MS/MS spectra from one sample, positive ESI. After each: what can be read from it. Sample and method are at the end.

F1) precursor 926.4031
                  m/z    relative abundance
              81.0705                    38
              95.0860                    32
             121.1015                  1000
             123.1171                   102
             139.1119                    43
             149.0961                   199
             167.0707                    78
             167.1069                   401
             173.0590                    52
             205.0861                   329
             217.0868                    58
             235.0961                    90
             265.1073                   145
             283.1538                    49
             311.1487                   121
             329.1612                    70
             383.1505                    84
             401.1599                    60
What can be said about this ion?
Tentative composition C44H64NO20+. Another ion of the same compound would help confirm this. Retention 5.0 min.
Peaks: m/z 121.1015 C9H13+; m/z 123.1171 C9H15+; m/z 139.1119 C9H15O+; m/z 149.0961 C10H13O+; m/z 167.0707 C9H11O3+; m/z 167.1069 C10H15O2+; m/z 173.0590 C11H9O2+; m/z 205.0861 C12H13O3+; m/z 217.0868 C13H13O3+; m/z 235.0961 C13H15O4+; m/z 265.1073 C14H17O5+; m/z 283.1538 C15H23O5+; m/z 311.1487 C16H23O6+; m/z 329.1612 C16H25O7+; m/z 383.1505 C22H23O6+; m/z 401.1599 C22H25O7+

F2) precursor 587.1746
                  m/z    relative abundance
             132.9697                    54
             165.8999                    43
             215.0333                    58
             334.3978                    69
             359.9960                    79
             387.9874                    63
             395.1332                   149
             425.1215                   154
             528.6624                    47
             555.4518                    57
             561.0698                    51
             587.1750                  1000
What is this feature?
Tentative composition C27H32NaO13+. Retention 4.9 min.
Peaks: m/z 215.0333 C12H7O4+; m/z 359.9960 C12H8O13+•; m/z 425.1215 C21H22NaO8+ (loss of C6H10O5); m/z 587.1750 C27H32NaO13+ (precursor)

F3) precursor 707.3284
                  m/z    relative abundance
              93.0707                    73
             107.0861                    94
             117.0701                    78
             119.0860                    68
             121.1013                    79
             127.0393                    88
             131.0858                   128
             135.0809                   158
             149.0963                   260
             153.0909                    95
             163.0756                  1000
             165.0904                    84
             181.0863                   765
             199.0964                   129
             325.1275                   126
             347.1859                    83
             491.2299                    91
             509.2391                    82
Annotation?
Ranked ion formulas (unconfirmed): C36H51O14+ 0.62. Top candidate: [M+H]+ of C36H50O14. If C36H51O14+: fragments: 509.2391 C26H37O10+, 491.2299 C26H35O9+, 347.1859 C20H27O5+, 325.1275 C16H21O7+, 199.0964 C10H15O4+, 181.0863 C10H13O3+, 165.0904 C10H13O2+, 163.0756 C10H11O2+, 153.0909 C9H13O2+, 149.0963 C10H13O+, 135.0809 C9H11O+, 131.0858 C10H11+, 127.0393 C6H7O3+, 121.1013 C9H13+, 119.0860 C9H11+, 117.0701 C9H9+, 107.0861 C8H11+, 93.0707 C7H9+. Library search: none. Retention 4.9 min.

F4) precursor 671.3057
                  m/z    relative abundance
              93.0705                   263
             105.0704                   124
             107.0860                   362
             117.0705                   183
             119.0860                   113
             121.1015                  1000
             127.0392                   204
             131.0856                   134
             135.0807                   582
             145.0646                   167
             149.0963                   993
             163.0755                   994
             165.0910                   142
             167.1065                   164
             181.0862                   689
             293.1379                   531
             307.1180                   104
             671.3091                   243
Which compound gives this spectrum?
Tentative composition C36H47O12+. Retention 4.8 min.
Peaks: m/z 93.0705 C7H9+; m/z 105.0704 C8H9+; m/z 107.0860 C8H11+; m/z 117.0705 C9H9+; m/z 119.0860 C9H11+; m/z 121.1015 C9H13+; m/z 127.0392 C6H7O3+; m/z 131.0856 C10H11+; m/z 135.0807 C9H11O+; m/z 145.0646 C10H9O+; m/z 149.0963 C10H13O+; m/z 163.0755 C10H11O2+; m/z 165.0910 C10H13O2+; m/z 167.1065 C10H15O2+; m/z 181.0862 C10H13O3+; m/z 293.1379 C16H21O5+; m/z 307.1180 C16H19O6+; m/z 671.3091 C36H47O12+ (precursor)

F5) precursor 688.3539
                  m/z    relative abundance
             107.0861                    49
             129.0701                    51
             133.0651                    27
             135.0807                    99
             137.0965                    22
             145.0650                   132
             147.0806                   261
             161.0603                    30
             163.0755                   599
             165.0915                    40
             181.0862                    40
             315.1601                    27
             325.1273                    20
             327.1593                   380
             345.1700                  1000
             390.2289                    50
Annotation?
Ranked ion formulas (unconfirmed): C33H54NO14+ 0.64. Top candidate: [M+NH4]+ of C33H50O14. If C33H54NO14+: main product ions: 390.2289 C22H32NO5+, 345.1700 C20H25O5+, 327.1593 C20H23O4+, 165.0915 C10H13O2+, 163.0755 C10H11O2+, 147.0806 C10H11O+, 145.0650 C10H9O+, 135.0807 C9H11O+, 129.0701 C10H9+, 107.0861 C8H11+. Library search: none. Retention 5.1 min.

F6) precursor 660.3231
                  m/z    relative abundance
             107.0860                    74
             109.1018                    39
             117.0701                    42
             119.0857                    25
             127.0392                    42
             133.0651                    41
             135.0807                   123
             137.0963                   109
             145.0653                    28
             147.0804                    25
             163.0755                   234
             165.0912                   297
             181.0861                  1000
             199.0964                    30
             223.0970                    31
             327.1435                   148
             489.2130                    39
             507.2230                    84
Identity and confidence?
Ion C31H50NO14+, likely [M+NH4]+ of C31H46O14; structure open. Another ion of the same compound would help confirm this. Retention 5.0 min.
Peaks: m/z 107.0860 C8H11+; m/z 117.0701 C9H9+; m/z 127.0392 C6H7O3+; m/z 133.0651 C9H9O+; m/z 135.0807 C9H11O+; m/z 137.0963 C9H13O+; m/z 163.0755 C10H11O2+; m/z 165.0912 C10H13O2+; m/z 181.0861 C10H13O3+; m/z 327.1435 C16H23O7+

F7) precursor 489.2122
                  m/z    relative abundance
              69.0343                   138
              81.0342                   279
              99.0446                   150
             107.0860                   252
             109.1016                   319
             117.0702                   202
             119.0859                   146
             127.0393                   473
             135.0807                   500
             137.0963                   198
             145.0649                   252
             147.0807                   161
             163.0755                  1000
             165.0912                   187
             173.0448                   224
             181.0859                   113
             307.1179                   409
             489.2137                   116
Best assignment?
Tentative composition C26H33O9+. Retention 5.1 min.
Peaks: m/z 69.0343 C4H5O+; m/z 81.0342 C5H5O+; m/z 99.0446 C5H7O2+; m/z 107.0860 C8H11+; m/z 109.1016 C8H13+; m/z 117.0702 C9H9+; m/z 119.0859 C9H11+; m/z 127.0393 C6H7O3+; m/z 135.0807 C9H11O+; m/z 137.0963 C9H13O+; m/z 145.0649 C10H9O+; m/z 147.0807 C10H11O+; m/z 163.0755 C10H11O2+; m/z 165.0912 C10H13O2+; m/z 173.0448 C7H9O5+; m/z 181.0859 C10H13O3+; m/z 307.1179 C16H19O6+ (loss of C10H14O3); m/z 489.2137 C26H33O9+ (precursor)

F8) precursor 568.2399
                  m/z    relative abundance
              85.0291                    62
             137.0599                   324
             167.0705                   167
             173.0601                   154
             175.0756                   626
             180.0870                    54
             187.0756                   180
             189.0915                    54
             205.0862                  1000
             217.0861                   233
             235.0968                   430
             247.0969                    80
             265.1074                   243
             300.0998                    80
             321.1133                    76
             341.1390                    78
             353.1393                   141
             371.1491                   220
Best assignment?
Tentatively Isoeucommin A, COc1cc(C2OCC3C(c4cc(OC)c(O)c(OC)c4)OCC23)ccc1OC1OC(CO)C(O)C(O)C1O or a related isomer (C27H34O12, [M+NH4]+). Class: Lignan glycosides. Retention 4.7 min.
Peaks: m/z 85.0291 C4H5O2+; m/z 137.0599 C8H9O2+; m/z 167.0705 C9H11O3+; m/z 173.0601 C11H9O2+; m/z 175.0756 C11H11O2+; m/z 180.0870 C6H14NO5+; m/z 187.0756 C12H11O2+; m/z 189.0915 C12H13O2+; m/z 205.0862 C12H13O3+; m/z 217.0861 C13H13O3+; m/z 235.0968 C13H15O4+; m/z 247.0969 C14H15O4+; m/z 265.1074 C14H17O5+; m/z 341.1390 C20H21O5+; m/z 371.1491 C21H23O6+ (loss of C6H15NO6)
Ranked candidates for C27H34O12 [M+NH4]+: Isoeucommin A, COc1cc(C2OCC3C(c4cc(OC)c(O)c(OC)c4)OCC23)ccc1OC1OC(CO)C(O)C(O)C1O: 26%; Eucommin A, COc1cc(C2OCC3C(c4cc(OC)c(OC5OC(CO)C(O)C(O)C5O)c(OC)c4)OCC23)ccc1O: 11%; not listed: 63%

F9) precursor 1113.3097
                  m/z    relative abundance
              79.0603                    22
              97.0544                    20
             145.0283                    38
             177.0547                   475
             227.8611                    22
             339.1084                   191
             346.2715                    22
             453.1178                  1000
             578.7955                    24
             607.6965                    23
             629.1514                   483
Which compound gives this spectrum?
Tentative composition C52H57O27+. Retention 5.2 min.
Peaks: m/z 177.0547 C10H9O3+; m/z 339.1084 C16H19O8+; m/z 453.1178 C24H21O9+; m/z 629.1514 C30H29O15+

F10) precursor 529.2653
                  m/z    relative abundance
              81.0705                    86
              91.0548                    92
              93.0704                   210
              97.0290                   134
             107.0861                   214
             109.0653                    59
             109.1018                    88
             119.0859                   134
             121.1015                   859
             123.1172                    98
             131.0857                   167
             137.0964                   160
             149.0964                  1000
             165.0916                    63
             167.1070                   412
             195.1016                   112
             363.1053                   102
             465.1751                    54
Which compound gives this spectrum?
Ion C26H41O11+, likely [M+H]+ of C26H40O11; structure open. Retention 4.9 min.
Peaks: m/z 81.0705 C6H9+; m/z 91.0548 C7H7+; m/z 93.0704 C7H9+; m/z 97.0290 C5H5O2+; m/z 107.0861 C8H11+; m/z 109.0653 C7H9O+; m/z 109.1018 C8H13+; m/z 119.0859 C9H11+; m/z 121.1015 C9H13+; m/z 123.1172 C9H15+; m/z 131.0857 C10H11+; m/z 137.0964 C9H13O+; m/z 149.0964 C10H13O+; m/z 165.0916 C10H13O2+; m/z 167.1070 C10H15O2+; m/z 195.1016 C11H15O3+

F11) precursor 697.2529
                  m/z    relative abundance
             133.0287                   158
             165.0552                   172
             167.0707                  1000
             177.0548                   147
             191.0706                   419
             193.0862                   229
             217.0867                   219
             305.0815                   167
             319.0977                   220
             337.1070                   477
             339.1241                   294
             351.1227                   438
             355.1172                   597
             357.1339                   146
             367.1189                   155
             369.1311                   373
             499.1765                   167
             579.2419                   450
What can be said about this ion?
Ranked ion formulas (unconfirmed): C33H45O14S+ 0.63. Top candidate: [M+H]+ of C33H44O14S. If C33H45O14S+: fragments: 579.2419 C29H39O12+, 369.1311 C25H21OS+, 367.1189 C21H19O6+, 357.1339 C20H21O6+, 351.1227 C21H19O5+, 339.1241 C20H19O5+, 337.1070 C20H17O5+, 319.0977 C20H15O4+, 305.0815 C19H13O4+, 217.0867 C13H13O3+, 193.0862 C11H13O3+, 191.0706 C11H11O3+, 177.0548 C10H9O3+, 167.0707 C9H11O3+, 165.0552 C9H9O3+, 133.0287 C8H5O2+. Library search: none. Retention 5.2 min.

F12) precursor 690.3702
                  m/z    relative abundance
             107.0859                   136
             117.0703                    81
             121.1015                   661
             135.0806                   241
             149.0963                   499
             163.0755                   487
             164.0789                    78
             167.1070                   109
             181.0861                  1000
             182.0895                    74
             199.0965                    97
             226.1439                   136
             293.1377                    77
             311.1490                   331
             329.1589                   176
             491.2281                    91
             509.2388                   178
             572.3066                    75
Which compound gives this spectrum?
Small ions: 149.0963 C10H13O+, 135.0806 C9H11O+, 121.1015 C9H13+, 117.0703 C9H9+, 107.0859 C8H11+. No formula scored well. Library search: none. Retention 4.8 min.

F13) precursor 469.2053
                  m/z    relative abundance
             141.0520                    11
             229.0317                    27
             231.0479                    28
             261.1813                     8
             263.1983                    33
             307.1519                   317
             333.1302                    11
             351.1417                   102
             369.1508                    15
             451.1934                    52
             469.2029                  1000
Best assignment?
Tentative composition C21H34NaO10+. Retention 5.2 min.
Peaks: m/z 229.0317 C7H10NaO7+; m/z 231.0479 C7H12NaO7+; m/z 263.1983 C15H28NaO2+; m/z 307.1519 C15H24NaO5+ (loss of C6H10O5); m/z 351.1417 C16H24NaO7+ (loss of C5H10O3); m/z 369.1508 C16H26NaO8+ (loss of C5H8O2); m/z 451.1934 C21H32NaO9+ (loss of H2O); m/z 469.2029 C21H34NaO10+ (precursor)

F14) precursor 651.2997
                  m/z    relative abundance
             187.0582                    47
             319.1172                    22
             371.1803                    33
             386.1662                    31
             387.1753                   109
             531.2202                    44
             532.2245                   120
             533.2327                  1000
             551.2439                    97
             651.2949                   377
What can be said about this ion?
Tentative composition C31H48NaO13+. Another ion of the same compound would help confirm this. Retention 5.2 min.

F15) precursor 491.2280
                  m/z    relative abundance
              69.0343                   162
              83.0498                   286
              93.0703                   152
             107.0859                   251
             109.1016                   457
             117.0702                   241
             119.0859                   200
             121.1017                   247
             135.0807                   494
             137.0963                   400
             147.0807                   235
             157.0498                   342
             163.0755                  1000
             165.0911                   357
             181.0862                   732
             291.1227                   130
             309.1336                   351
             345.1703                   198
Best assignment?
Tentative composition C26H35O9+. Retention 5.2 min.
Peaks: m/z 69.0343 C4H5O+; m/z 83.0498 C5H7O+; m/z 93.0703 C7H9+; m/z 107.0859 C8H11+; m/z 109.1016 C8H13+; m/z 117.0702 C9H9+; m/z 119.0859 C9H11+; m/z 121.1017 C9H13+; m/z 135.0807 C9H11O+; m/z 137.0963 C9H13O+; m/z 147.0807 C10H11O+; m/z 157.0498 C7H9O4+; m/z 163.0755 C10H11O2+; m/z 165.0911 C10H13O2+; m/z 181.0862 C10H13O3+; m/z 291.1227 C16H19O5+; m/z 309.1336 C16H21O6+ (loss of C10H14O3); m/z 345.1703 C20H25O5+ (loss of C6H10O4)

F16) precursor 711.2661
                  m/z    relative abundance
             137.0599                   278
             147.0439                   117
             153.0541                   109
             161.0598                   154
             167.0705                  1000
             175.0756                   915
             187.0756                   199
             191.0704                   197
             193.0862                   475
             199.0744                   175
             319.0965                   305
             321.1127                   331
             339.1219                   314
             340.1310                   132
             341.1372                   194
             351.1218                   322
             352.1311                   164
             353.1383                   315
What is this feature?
Tentative composition C37H43O14+. Retention 4.9 min.
Peaks: m/z 137.0599 C8H9O2+; m/z 147.0439 C9H7O2+; m/z 153.0541 C8H9O3+; m/z 161.0598 C10H9O2+; m/z 167.0705 C9H11O3+; m/z 175.0756 C11H11O2+; m/z 187.0756 C12H11O2+; m/z 191.0704 C11H11O3+; m/z 193.0862 C11H13O3+; m/z 319.0965 C20H15O4+; m/z 321.1127 C20H17O4+; m/z 339.1219 C20H19O5+; m/z 340.1310 C20H20O5+•; m/z 341.1372 C20H21O5+; m/z 351.1218 C21H19O5+; m/z 352.1311 C21H20O5+•; m/z 353.1383 C21H21O5+

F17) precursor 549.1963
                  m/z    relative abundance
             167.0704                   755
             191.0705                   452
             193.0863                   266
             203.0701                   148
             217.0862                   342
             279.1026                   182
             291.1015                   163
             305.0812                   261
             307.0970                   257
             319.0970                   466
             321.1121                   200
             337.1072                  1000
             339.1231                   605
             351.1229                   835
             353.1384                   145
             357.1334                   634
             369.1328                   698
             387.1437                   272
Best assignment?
Tentatively COc1cc(C2Oc3c(OC)cc(C=CC=O)cc3C2COC2OC(CO)C(O)C(O)C2O)cc(OC)c1O or a related isomer (C27H32O12, [M+H]+). Class: 2-arylbenzofuran flavonoids. Retention 5.0 min.
Peaks: m/z 167.0704 C9H11O3+; m/z 191.0705 C11H11O3+; m/z 193.0863 C11H13O3+; m/z 203.0701 C12H11O3+; m/z 217.0862 C13H13O3+; m/z 279.1026 C18H15O3+; m/z 291.1015 C19H15O3+; m/z 307.0970 C19H15O4+; m/z 321.1121 C20H17O4+; m/z 337.1072 C20H17O5+; m/z 339.1231 C20H19O5+; m/z 351.1229 C21H19O5+ (loss of C6H14O7); m/z 353.1384 C21H21O5+ (loss of C6H12O7); m/z 357.1334 C20H21O6+ (loss of C7H12O6); m/z 369.1328 C21H21O6+ (loss of C6H12O6); m/z 387.1437 C21H23O7+ (loss of C6H10O5)
Ranked candidates for C27H32O12 [M+H]+: COc1cc(C2Oc3c(OC)cc(C=CC=O)cc3C2COC2OC(CO)C(O)C(O)C2O)cc(OC)c1O: 27%; not listed: 73%

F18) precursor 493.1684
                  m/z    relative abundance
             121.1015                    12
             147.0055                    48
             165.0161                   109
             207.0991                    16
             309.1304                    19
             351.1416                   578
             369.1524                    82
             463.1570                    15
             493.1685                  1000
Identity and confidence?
Tentative composition C22H30NaO11+. Retention 4.6 min.
Peaks: m/z 147.0055 C6H4NaO3+; m/z 165.0161 C6H6NaO4+; m/z 351.1416 C16H24NaO7+ (loss of C6H6O4); m/z 369.1524 C16H26NaO8+ (loss of C6H4O3); m/z 493.1685 C22H30NaO11+ (precursor)

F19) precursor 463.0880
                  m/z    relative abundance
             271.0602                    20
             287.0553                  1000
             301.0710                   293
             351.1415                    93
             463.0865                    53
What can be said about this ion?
Composition C21H19O12+; not identified further. Class: Flavonoids. This scan alone may not settle the call. Retention 5.0 min.
Peaks: m/z 287.0553 C15H11O6+ (loss of C6H8O6); m/z 301.0710 C16H13O6+ (loss of C5H6O6); m/z 463.0865 C21H19O12+ (precursor)
Ranked candidates for C21H18O12 [M+H]+: Scutellarein-7-glucuronide, O=C(O)C1OC(Oc2cc3oc(-c4ccc(O)cc4)cc(=O)c3c(O)c2O)C(O)C(O)C1O: 13%; O=C(O)C1OC(Oc2cc(O)c3c(=O)cc(-c4cccc(O)c4O)oc3c2)C(O)C(O)C1O: 4%; O=C(O)C1OC(Oc2c(-c3ccc(O)c(O)c3)oc3cccc(O)c3c2=O)C(O)C(O)C1O: 3%; O=C(O)C1OC(OOc2cc3oc(-c4ccccc4)cc(=O)c3c(O)c2O)C(O)C(O)C1O: 3%; O=C(O)C1OC(O)(Oc2cc3oc(-c4ccccc4)cc(=O)c3c(O)c2O)C(O)C(O)C1O: 3%; not listed: 74%

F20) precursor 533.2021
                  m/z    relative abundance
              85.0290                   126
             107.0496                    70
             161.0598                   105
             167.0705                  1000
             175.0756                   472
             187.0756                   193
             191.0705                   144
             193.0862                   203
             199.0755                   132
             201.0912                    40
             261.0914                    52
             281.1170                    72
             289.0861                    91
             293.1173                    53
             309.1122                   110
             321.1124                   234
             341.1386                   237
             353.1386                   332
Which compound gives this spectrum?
Tentatively COc1cc(C2Oc3c(OC)cc(C=CCO)cc3C2COC2OC(CO)C(O)C(O)C2O)cc(OC)c1O or a related isomer (C27H34O12, [M+H-H2O]+). Class: 2-arylbenzofuran flavonoids. Retention 4.7 min.
Peaks: m/z 85.0290 C4H5O2+; m/z 107.0496 C7H7O+; m/z 161.0598 C10H9O2+; m/z 167.0705 C9H11O3+; m/z 175.0756 C11H11O2+; m/z 187.0756 C12H11O2+; m/z 191.0705 C11H11O3+; m/z 193.0862 C11H13O3+; m/z 199.0755 C13H11O2+; m/z 201.0912 C13H13O2+; m/z 261.0914 C18H13O2+; m/z 281.1170 C18H17O3+; m/z 289.0861 C19H13O3+; m/z 293.1173 C19H17O3+; m/z 309.1122 C19H17O4+; m/z 321.1124 C20H17O4+; m/z 341.1386 C20H21O5+ (loss of C7H12O6); m/z 353.1386 C21H21O5+ (loss of C6H12O6)

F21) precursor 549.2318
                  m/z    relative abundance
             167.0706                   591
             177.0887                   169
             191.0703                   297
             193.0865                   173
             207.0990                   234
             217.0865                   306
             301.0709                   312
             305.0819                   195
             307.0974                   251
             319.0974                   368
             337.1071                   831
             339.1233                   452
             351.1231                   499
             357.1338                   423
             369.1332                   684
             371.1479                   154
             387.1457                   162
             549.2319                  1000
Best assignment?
Composition C26H38NaO11+; not identified further. This scan alone may not settle the call. Retention 5.2 min.

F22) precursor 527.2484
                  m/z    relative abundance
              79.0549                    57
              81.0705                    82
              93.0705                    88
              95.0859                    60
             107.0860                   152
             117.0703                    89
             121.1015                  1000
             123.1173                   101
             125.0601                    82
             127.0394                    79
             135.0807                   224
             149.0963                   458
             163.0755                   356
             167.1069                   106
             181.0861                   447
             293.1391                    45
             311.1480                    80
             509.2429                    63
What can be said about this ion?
Ion C26H39O11+, likely [M+H]+ of C26H38O11; structure open. Class: Prenol lipids. Retention 4.8 min.
Peaks: m/z 79.0549 C6H7+; m/z 81.0705 C6H9+; m/z 93.0705 C7H9+; m/z 95.0859 C7H11+; m/z 107.0860 C8H11+; m/z 117.0703 C9H9+; m/z 121.1015 C9H13+; m/z 123.1173 C9H15+; m/z 125.0601 C7H9O2+; m/z 127.0394 C6H7O3+; m/z 135.0807 C9H11O+; m/z 149.0963 C10H13O+; m/z 163.0755 C10H11O2+; m/z 167.1069 C10H15O2+; m/z 181.0861 C10H13O3+; m/z 293.1391 C16H21O5+; m/z 311.1480 C16H23O6+

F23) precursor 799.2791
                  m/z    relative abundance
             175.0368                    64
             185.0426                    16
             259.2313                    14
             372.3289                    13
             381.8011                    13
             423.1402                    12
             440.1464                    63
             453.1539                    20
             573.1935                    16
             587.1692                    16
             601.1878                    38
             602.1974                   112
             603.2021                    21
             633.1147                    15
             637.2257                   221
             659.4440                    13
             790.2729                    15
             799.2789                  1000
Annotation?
Ion C38H48NaO17+, likely [M+Na]+ of C38H48O17; structure open. Class: Lignan glycosides. This scan alone may not settle the call. Retention 4.8 min.
Peaks: m/z 175.0368 C8H8NaO3+; m/z 185.0426 C6H10NaO5+; m/z 573.1935 C27H34NaO12+; m/z 601.1878 C28H34NaO13+ (loss of C10H14O4); m/z 637.2257 C32H38NaO12+ (loss of C6H10O5); m/z 799.2789 C38H48NaO17+ (precursor)

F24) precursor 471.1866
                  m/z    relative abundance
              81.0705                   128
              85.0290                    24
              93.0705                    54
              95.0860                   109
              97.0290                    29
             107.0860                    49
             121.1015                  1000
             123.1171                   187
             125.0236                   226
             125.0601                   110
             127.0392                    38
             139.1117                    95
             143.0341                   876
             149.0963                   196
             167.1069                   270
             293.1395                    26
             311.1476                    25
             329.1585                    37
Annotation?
Ion C22H31O11+, likely [M+H]+ of C22H30O11; structure open. Class: Saccharolipids. Retention 4.7 min.
Peaks: m/z 81.0705 C6H9+; m/z 93.0705 C7H9+; m/z 95.0860 C7H11+; m/z 107.0860 C8H11+; m/z 121.1015 C9H13+; m/z 123.1171 C9H15+; m/z 125.0236 C6H5O3+; m/z 125.0601 C7H9O2+; m/z 139.1117 C9H15O+; m/z 143.0341 C6H7O4+; m/z 149.0963 C10H13O+; m/z 167.1069 C10H15O2+
Ranked candidates for C22H30O11 [M+H]+: C=CC(C)(O)CCC=C(C)C(=O)OCC1OC(Oc2c(CO)occc2=O)C(O)C(O)C1O (in silico): 6%; CC(C)(O)C1CC=C(C(=O)OCC2OC(Oc3c(CO)occc3=O)C(O)C(O)C2O)CC1 (in silico): 5%; not listed: 89%

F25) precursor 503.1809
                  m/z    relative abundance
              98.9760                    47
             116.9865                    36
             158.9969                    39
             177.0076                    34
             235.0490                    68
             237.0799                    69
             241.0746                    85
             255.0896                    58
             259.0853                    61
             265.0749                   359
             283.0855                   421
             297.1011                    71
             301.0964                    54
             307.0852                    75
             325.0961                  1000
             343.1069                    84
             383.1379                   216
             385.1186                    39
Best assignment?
Ranked ion formulas (unconfirmed): C20H31N4O9S+ 0.11. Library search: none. Retention 4.8 min.

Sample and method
Sample origin: Penstemon hirsutus
Mass spectrometer: Orbitrap Fusion
Material: stem
Setting: botanical garden, adult live plants
Study: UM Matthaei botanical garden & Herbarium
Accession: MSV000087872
